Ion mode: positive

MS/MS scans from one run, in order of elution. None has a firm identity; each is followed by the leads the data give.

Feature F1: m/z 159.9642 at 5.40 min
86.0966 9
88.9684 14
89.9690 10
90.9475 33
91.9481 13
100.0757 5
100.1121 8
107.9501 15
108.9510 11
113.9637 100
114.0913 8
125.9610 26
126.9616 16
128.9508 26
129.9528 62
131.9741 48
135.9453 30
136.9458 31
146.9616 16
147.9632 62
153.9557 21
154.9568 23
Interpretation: Reads as inorganic or metal-containing ion. Estimated probability 0.80.

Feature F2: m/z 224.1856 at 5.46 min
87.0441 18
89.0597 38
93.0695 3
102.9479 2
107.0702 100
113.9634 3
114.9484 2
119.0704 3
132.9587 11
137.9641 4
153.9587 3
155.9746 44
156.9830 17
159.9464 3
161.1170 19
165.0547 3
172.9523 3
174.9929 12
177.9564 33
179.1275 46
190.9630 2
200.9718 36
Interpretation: Ion formula probably C10H26NO4+. Estimated probability 0.51.
Annotated peaks: 179.1275 = C8H19O4+; 161.1170 = C8H17O3+; 107.0702 = C4H11O3+; 89.0597 = C4H9O2+; 87.0441 = C4H7O2+

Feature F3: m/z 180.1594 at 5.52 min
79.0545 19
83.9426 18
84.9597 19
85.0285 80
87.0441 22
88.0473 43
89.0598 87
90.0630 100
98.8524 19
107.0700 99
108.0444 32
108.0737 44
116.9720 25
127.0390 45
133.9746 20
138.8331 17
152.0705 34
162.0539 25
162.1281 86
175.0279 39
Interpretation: Fragments with one fitting formula: 107.0700 C4H11O3+. No formula scored well. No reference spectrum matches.
